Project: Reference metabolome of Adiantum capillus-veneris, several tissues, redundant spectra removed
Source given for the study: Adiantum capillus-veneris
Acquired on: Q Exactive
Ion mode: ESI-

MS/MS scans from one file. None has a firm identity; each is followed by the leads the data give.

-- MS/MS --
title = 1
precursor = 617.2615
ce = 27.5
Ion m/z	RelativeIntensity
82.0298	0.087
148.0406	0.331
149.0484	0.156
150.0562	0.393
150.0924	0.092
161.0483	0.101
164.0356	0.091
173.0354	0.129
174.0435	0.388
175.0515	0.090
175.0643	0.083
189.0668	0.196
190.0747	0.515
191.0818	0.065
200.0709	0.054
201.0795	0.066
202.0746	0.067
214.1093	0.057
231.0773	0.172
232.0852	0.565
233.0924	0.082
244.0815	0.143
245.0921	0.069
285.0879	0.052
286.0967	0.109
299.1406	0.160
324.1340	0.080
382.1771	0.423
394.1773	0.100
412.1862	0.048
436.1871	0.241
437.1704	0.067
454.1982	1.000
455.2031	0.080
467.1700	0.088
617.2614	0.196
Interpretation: Best ion formula, uncertain: C33H37N4O8-.
Peak assignments: m/z 82.0298 C4H4NO- | m/z 148.0406 C8H6NO2- | m/z 149.0484 C8H7NO2-• | m/z 150.0562 C8H8NO2- | m/z 150.0924 C9H12NO- | m/z 161.0483 C9H7NO2-• | m/z 164.0356 C8H6NO3- | m/z 173.0354 C9H5N2O2- | m/z 174.0435 C9H6N2O2-• | m/z 175.0515 C9H7N2O2- | m/z 189.0668 C10H9N2O2- | m/z 190.0747 C10H10N2O2-• | m/z 201.0795 C10H9N4O- | m/z 214.1093 C10H16NO4- | m/z 231.0773 C12H11N2O3- | m/z 232.0852 C12H12N2O3-• | m/z 244.0815 C8H12N4O5-• | m/z 285.0879 C15H13N2O4- | m/z 286.0967 C15H14N2O4-• | m/z 299.1406 C17H19N2O3- | m/z 382.1771 C21H24N3O4- | m/z 394.1773 C22H24N3O4- | m/z 436.1871 C21H28N2O8-• | m/z 454.1982 C24H28N3O6- | m/z 617.2614 precursor

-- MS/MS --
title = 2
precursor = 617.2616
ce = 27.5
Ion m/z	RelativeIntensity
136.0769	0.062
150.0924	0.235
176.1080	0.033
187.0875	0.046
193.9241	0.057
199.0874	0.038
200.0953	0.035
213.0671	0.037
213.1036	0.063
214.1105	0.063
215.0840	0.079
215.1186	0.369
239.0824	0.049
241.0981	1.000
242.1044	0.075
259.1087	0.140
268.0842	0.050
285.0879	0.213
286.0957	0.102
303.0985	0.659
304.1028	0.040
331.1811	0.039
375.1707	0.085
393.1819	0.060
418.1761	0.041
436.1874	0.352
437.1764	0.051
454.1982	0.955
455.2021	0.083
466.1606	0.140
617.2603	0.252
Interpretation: Small ions: 150.0924 C9H12NO-, 136.0769 C8H10NO-.

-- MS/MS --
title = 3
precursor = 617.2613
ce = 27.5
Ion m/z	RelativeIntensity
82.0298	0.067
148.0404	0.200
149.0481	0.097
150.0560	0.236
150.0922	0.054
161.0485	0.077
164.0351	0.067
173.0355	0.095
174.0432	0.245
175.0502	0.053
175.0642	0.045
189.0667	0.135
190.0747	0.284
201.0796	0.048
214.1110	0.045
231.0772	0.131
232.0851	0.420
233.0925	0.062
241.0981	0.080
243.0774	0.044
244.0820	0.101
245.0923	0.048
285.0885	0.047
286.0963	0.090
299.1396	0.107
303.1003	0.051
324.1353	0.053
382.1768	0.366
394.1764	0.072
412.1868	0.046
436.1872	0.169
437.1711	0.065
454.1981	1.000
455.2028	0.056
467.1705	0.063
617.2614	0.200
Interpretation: Best ion formula, uncertain: C33H37N4O8-.
Peak assignments: m/z 82.0298 C4H4NO- | m/z 148.0404 C8H6NO2- | m/z 149.0481 C6H5N4O- | m/z 150.0560 C8H8NO2- | m/z 150.0922 C9H12NO- | m/z 164.0351 C8H6NO3- | m/z 173.0355 C9H5N2O2- | m/z 174.0432 C9H6N2O2-• | m/z 189.0667 C10H9N2O2- | m/z 190.0747 C10H10N2O2-• | m/z 231.0772 C12H11N2O3- | m/z 232.0851 C12H12N2O3-• | m/z 241.0981 C14H13N2O2- | m/z 243.0774 C13H11N2O3- | m/z 244.0820 C8H12N4O5-• | m/z 285.0885 C15H13N2O4- | m/z 303.1003 C15H15N2O5- | m/z 324.1353 C18H18N3O3- | m/z 436.1872 C21H28N2O8-• | m/z 454.1981 C24H28N3O6- | m/z 617.2614 precursor

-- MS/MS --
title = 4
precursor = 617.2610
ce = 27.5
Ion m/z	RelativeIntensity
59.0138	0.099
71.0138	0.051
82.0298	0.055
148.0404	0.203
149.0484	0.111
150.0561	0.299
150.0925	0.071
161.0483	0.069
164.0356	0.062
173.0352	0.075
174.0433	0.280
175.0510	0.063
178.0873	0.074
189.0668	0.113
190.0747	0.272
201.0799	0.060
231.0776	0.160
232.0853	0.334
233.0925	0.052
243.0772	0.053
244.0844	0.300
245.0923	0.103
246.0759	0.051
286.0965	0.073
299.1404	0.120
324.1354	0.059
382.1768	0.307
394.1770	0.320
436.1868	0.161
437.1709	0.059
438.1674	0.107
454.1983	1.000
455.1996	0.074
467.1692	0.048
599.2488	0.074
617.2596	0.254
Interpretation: Best ion formula, uncertain: C33H37N4O8-.
Peak assignments: m/z 59.0138 C2H3O2- | m/z 71.0138 C3H3O2- | m/z 82.0298 C4H4NO- | m/z 148.0404 C8H6NO2- | m/z 149.0484 C8H7NO2-• | m/z 150.0561 C8H8NO2- | m/z 150.0925 C9H12NO- | m/z 164.0356 C8H6NO3- | m/z 173.0352 C9H5N2O2- | m/z 174.0433 C9H6N2O2-• | m/z 175.0510 C9H7N2O2- | m/z 178.0873 C10H12NO2- | m/z 189.0668 C10H9N2O2- | m/z 190.0747 C10H10N2O2-• | m/z 231.0776 C12H11N2O3- | m/z 232.0853 C12H12N2O3-• | m/z 243.0772 C13H11N2O3- | m/z 299.1404 C17H19N2O3- | m/z 324.1354 C18H18N3O3- | m/z 394.1770 C22H24N3O4- | m/z 436.1868 C21H28N2O8-• | m/z 438.1674 C23H24N3O6- | m/z 454.1983 C24H28N3O6- | m/z 617.2596 precursor

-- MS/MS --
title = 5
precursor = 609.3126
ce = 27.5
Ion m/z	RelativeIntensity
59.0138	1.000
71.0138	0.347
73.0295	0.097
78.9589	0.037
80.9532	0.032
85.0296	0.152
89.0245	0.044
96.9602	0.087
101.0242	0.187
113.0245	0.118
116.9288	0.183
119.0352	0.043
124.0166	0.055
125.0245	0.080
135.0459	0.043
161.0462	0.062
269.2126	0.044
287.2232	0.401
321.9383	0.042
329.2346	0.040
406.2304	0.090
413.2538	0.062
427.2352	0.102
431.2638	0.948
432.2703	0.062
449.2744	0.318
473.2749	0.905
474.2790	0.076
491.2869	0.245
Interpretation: Best ion formula, uncertain: C28H49O14-.
Peak assignments: m/z 59.0138 C2H3O2- | m/z 71.0138 C3H3O2- | m/z 73.0295 C3H5O2- | m/z 85.0296 C4H5O2- | m/z 89.0245 C3H5O3- | m/z 101.0242 C4H5O3- | m/z 113.0245 C5H5O3- | m/z 119.0352 C4H7O4- | m/z 125.0245 C6H5O3- | m/z 135.0459 C8H7O2- | m/z 161.0462 C6H9O5- | m/z 269.2126 C16H29O3- | m/z 287.2232 C16H31O4- | m/z 329.2346 C18H33O5- | m/z 427.2352 C22H35O8- | m/z 491.2869 C24H43O10-

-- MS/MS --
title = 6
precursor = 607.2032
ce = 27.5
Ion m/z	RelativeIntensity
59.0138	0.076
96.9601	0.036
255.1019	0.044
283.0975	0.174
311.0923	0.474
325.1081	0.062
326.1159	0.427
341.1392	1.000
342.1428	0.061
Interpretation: C29H35O14-; most likely C29H36O14 as [M-H]-. No structure assigned.
Peak assignments: m/z 59.0138 C2H3O2- | m/z 283.0975 C17H15O4- | m/z 311.0923 C18H15O5- | m/z 325.1081 C19H17O5- | m/z 326.1159 C19H18O5-• | m/z 341.1392 C20H21O5-

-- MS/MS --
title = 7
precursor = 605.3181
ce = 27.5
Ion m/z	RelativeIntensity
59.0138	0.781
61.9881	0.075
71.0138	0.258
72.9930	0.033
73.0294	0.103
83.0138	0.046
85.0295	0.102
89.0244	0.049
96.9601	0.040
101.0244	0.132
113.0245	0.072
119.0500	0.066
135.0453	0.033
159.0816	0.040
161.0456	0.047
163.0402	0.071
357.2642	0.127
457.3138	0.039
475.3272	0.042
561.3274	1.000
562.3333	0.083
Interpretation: C29H49O13-; most likely C29H50O13 as [M-H]-. No structure assigned. Likely class: Prenol lipids.
Peak assignments: m/z 59.0138 C2H3O2- | m/z 71.0138 C3H3O2- | m/z 73.0294 C3H5O2- | m/z 83.0138 C4H3O2- | m/z 85.0295 C4H5O2- | m/z 89.0244 C3H5O3- | m/z 101.0244 C4H5O3- | m/z 113.0245 C5H5O3- | m/z 119.0500 C8H7O- | m/z 159.0816 C11H11O- | m/z 161.0456 C6H9O5- | m/z 163.0402 C9H7O3-

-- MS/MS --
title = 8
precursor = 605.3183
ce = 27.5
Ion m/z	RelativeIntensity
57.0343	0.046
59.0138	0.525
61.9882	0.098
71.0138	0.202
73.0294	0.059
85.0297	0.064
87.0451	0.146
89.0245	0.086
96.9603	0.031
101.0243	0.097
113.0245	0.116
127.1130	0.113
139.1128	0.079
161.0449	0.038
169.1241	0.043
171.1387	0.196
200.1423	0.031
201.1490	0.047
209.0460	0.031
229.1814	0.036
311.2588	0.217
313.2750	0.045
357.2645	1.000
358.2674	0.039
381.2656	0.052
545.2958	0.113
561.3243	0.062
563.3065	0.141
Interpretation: Best ion formula, uncertain: C29H49O13-.
Peak assignments: m/z 57.0343 C3H5O- | m/z 59.0138 C2H3O2- | m/z 71.0138 C3H3O2- | m/z 73.0294 C3H5O2- | m/z 85.0297 C4H5O2- | m/z 87.0451 C4H7O2- | m/z 89.0245 C3H5O3- | m/z 101.0243 C4H5O3- | m/z 113.0245 C5H5O3- | m/z 127.1130 C8H15O- | m/z 139.1128 C9H15O- | m/z 169.1241 C10H17O2- | m/z 171.1387 C10H19O2- | m/z 313.2750 C19H37O3- | m/z 357.2645 C20H37O5- | m/z 381.2656 C22H37O5-

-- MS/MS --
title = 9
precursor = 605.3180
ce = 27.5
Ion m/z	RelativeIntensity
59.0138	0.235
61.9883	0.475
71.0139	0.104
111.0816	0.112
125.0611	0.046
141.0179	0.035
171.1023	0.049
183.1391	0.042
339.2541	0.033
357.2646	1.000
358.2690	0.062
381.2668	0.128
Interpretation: Small ions: 111.0816 C7H11O-, 71.0139 C3H3O2-, 59.0138 C2H3O2-.

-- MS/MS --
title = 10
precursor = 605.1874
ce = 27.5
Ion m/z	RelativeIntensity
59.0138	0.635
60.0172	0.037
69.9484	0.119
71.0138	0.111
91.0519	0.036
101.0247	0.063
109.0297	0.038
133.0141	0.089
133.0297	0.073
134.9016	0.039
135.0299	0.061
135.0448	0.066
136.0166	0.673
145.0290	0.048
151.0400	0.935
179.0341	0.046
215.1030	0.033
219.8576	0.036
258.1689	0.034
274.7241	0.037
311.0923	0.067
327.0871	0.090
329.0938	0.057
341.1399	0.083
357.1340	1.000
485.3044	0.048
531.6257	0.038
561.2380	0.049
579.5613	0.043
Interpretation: C29H33O14-; most likely C29H34O14 as [M-H]-. No structure assigned. Likely class: Lignan glycosides.
Ranked candidates for C29H34O14 [M-H]-: 22% COc1cc(C2OCC3C(c4ccc(OC5OC(COC(=O)CC(=O)O)C(O)C(O)C5O)c(OC)c4)OCC23)ccc1O (in silico) | 78% something else
Peak assignments: m/z 59.0138 C2H3O2- | m/z 71.0138 C3H3O2- | m/z 101.0247 C4H5O3- | m/z 133.0141 C4H5O5- | m/z 133.0297 C8H5O2- | m/z 135.0299 C4H7O5- | m/z 135.0448 C8H7O2- | m/z 136.0166 C7H4O3-• | m/z 145.0290 C9H5O2- | m/z 151.0400 C8H7O3- | m/z 311.0923 C18H15O5- | m/z 341.1399 C20H21O5-

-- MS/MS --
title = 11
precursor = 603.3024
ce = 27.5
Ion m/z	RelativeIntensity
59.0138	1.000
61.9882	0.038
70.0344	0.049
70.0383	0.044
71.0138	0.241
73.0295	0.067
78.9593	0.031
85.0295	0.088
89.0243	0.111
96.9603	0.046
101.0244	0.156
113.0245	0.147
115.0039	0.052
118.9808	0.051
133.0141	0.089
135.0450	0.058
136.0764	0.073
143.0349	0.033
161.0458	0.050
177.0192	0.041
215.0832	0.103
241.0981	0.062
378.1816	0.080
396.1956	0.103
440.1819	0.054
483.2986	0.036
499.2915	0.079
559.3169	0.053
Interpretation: C29H47O13-; most likely C28H46O11 as [M+HCOO]-. No structure assigned.
Ranked candidates for C28H46O11 [M+HCOO]-: 8% CC(=O)OCC(O)C1(C)CCC2C(=CCC3C(C)(C)C(OC4OC(CO)C(O)C(O)C4O)CCC23C)C1OO | 7% CC(=O)OCC(O)C1(C)C=C2C(OO)CC3C(C)(C)C(OC4OC(CO)C(O)C(O)C4O)CCC3(C)C2CC1 | 85% something else
Peak assignments: m/z 59.0138 C2H3O2- | m/z 71.0138 C3H3O2- | m/z 73.0295 C3H5O2- | m/z 85.0295 C4H5O2- | m/z 89.0243 C3H5O3- | m/z 101.0244 C4H5O3- | m/z 113.0245 C5H5O3- | m/z 115.0039 C4H3O4- | m/z 133.0141 C4H5O5- | m/z 135.0450 C8H7O2- | m/z 161.0458 C6H9O5- | m/z 177.0192 C9H5O4- | m/z 499.2915 C26H43O9-

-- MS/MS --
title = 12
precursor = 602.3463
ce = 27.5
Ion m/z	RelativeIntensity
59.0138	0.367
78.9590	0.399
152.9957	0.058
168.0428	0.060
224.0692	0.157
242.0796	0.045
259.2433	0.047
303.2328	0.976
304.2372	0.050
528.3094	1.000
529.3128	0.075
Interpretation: Probably LPC 20:4, C28H50NO7P, as [M+CH3COO]-.
Peak assignments: m/z 59.0138 C2H3O2- | m/z 78.9590 O3P- | m/z 152.9957 C3H6O5P- | m/z 168.0428 C4H11NO4P- | m/z 224.0692 C7H15NO5P- | m/z 242.0796 C7H17NO6P- | m/z 259.2433 C19H31- | m/z 303.2328 C20H31O2- | m/z 528.3094 C27H47NO7P- (loss of C3H6O2)

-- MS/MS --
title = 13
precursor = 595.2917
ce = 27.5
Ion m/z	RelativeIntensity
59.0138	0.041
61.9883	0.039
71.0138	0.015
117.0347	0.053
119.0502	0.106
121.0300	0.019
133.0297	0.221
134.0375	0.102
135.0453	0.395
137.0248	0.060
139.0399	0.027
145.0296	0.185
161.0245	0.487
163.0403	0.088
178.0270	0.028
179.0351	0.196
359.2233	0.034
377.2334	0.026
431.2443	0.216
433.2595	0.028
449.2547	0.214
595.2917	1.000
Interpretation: C34H43O9-; most likely C34H44O9 as [M-H]-. No structure assigned.
Peak assignments: m/z 59.0138 C2H3O2- | m/z 117.0347 C8H5O- | m/z 119.0502 C8H7O- | m/z 133.0297 C8H5O2- | m/z 134.0375 C8H6O2-• | m/z 135.0453 C8H7O2- | m/z 137.0248 C7H5O3- | m/z 139.0399 C7H7O3- | m/z 145.0296 C9H5O2- | m/z 161.0245 C9H5O3- | m/z 163.0403 C9H7O3- | m/z 179.0351 C9H7O4- | m/z 359.2233 C22H31O4- | m/z 377.2334 C22H33O5- | m/z 431.2443 C25H35O6- | m/z 433.2595 C25H37O6- | m/z 449.2547 C25H37O7- | m/z 595.2917 precursor

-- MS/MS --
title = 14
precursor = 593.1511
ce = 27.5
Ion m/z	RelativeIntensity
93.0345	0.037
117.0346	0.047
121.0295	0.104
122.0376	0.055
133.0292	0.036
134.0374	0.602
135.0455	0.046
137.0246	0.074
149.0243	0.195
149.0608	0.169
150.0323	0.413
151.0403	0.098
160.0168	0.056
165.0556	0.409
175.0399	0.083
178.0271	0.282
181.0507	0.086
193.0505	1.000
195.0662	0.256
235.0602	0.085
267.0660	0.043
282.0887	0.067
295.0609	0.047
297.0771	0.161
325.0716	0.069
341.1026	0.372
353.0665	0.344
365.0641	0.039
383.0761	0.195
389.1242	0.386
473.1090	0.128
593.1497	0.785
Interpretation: Tentatively Shomaside C, COc1cc(C=CC(=O)OC(C(=O)O)C(O)(Cc2ccc(O)cc2)C(=O)O)ccc1OC1OC(CO)C(O)C(O)C1O or a related isomer (C27H30O15, [M-H]-).
Ranked candidates for C27H30O15 [M-H]-: 65% Shomaside C, COc1cc(C=CC(=O)OC(C(=O)O)C(O)(Cc2ccc(O)cc2)C(=O)O)ccc1OC1OC(CO)C(O)C(O)C1O | 4% COc1cc(C=CC(=O)OC(Cc2ccc(O)cc2)(C(=O)O)C(O)C(=O)O)ccc1OC1OC(CO)C(O)C(O)C1O | 31% something else
Peak assignments: m/z 117.0346 C8H5O- | m/z 121.0295 C7H5O2- | m/z 134.0374 C8H6O2-• | m/z 135.0455 C8H7O2- | m/z 137.0246 C7H5O3- | m/z 149.0243 C8H5O3- | m/z 149.0608 C9H9O2- | m/z 150.0323 C8H6O3-• | m/z 151.0403 C8H7O3- | m/z 165.0556 C9H9O3- | m/z 175.0399 C10H7O3- | m/z 178.0271 C9H6O4-• | m/z 181.0507 C9H9O4- | m/z 193.0505 C10H9O4- | m/z 195.0662 C10H11O4- | m/z 267.0660 C16H11O4- | m/z 297.0771 C17H13O5- | m/z 325.0716 C18H13O6- | m/z 353.0665 C19H13O7- | m/z 389.1242 C20H21O8- | m/z 473.1090 C23H21O11- | m/z 593.1497 precursor

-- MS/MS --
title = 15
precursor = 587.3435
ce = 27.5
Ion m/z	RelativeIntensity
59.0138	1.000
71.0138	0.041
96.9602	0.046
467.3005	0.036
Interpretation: Best ion formula, uncertain: C30H51O11-.
Peak assignments: m/z 59.0138 C2H3O2- | m/z 71.0138 C3H3O2-

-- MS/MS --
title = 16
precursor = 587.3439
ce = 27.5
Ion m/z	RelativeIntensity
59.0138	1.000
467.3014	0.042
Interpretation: Best ion formula, uncertain: C30H51O11-.
Peak assignments: m/z 59.0138 C2H3O2- | m/z 467.3014 C26H43O7-
